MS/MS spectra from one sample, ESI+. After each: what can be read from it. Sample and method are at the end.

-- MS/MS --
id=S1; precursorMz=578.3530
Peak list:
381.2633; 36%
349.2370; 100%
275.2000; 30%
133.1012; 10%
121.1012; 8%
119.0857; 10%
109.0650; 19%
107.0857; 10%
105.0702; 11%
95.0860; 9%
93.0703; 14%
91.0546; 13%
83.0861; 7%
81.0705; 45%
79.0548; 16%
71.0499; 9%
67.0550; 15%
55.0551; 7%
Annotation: Fragment formulas: 381.2633 C22H37O5+, 81.0705 C6H9+. Ion C28H52NO11+, likely [M+NH4]+ of C28H48O11; structure open. (p = 0.90). Energy setting: 27.5.

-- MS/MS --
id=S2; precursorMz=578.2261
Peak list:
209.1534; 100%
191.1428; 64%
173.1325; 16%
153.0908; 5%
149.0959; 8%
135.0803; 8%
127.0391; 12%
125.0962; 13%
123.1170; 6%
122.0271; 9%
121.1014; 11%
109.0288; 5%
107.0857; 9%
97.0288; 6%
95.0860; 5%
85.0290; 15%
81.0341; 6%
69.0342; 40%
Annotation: By mass alone: 173.1325 C13H17+, 127.0391 C6H7O3+, 125.0962 C8H13O+, 121.1014 C9H13+, 85.0290 C4H5O2+. Energy setting: 27.5.

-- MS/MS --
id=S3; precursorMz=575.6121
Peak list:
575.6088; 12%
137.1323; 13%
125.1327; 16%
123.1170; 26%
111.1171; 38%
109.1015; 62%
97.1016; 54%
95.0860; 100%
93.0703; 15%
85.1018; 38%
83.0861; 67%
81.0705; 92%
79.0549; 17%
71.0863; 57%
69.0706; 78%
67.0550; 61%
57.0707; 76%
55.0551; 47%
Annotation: Assigned ions: 95.0860 C7H11+, 81.0705 C6H9+. Ion formula probably C40H79O+. (p = 0.81). Energy setting: 27.5.

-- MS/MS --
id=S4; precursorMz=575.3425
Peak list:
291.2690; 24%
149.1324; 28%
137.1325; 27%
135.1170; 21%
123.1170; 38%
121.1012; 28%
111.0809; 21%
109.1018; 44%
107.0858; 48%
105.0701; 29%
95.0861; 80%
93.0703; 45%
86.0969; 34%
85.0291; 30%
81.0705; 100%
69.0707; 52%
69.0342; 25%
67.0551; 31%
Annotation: By mass alone: 109.1018 C8H13+, 107.0858 C8H11+, 95.0861 C7H11+, 93.0703 C7H9+, 81.0705 C6H9+. Energy setting: 27.5.

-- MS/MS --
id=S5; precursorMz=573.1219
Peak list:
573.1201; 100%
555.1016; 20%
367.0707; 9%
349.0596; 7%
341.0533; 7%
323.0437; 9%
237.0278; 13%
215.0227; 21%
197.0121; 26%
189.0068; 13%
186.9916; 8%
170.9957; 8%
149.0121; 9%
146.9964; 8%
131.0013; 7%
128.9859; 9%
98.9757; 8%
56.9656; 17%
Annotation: Unassigned. Energy setting: 27.5.

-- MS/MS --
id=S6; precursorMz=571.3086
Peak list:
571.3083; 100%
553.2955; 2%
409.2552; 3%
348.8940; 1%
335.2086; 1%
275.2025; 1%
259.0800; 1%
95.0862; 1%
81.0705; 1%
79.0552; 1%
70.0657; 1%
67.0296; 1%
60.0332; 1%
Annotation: By mass alone: 95.0862 C7H11+, 81.0705 C6H9+, 70.0657 C4H8N+, 67.0296 C3H3N2+. Energy setting: 27.5.

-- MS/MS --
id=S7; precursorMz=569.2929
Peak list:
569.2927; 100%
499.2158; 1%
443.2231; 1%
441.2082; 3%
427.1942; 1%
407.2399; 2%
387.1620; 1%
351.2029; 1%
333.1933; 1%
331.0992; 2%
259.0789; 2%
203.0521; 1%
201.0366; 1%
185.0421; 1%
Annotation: Mass differences fit C6H10O5 to 407.2399. Ion C27H46NaO11+, likely [M+Na]+ of C27H46O11; structure open. (p = 0.87). Energy setting: 27.5.

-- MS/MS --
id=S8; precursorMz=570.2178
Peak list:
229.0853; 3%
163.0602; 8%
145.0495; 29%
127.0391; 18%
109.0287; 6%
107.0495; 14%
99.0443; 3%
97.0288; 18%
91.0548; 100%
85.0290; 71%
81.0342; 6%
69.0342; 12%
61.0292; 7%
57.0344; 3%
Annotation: Tentatively O=C(OCc1ccccc1)c1ccccc1OC1OC(COC2OC(CO)C(O)C(O)C2O)C(O)C(O)C1O or a related isomer (C26H32O13, [M+NH4]+). (p = 0.52). Energy setting: 27.5.
Candidates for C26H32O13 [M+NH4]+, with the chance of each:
O=C(OCc1ccccc1)c1ccccc1OC1OC(COC2OC(CO)C(O)C(O)C2O)C(O)C(O)C1O (0.18)
other (0.82)

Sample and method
Source given for the study: Opuntia dillenii
Mass spectrometer: Q Exactive
Project: Reference metabolome of Opuntia dillenii, several tissues, redundant spectra removed
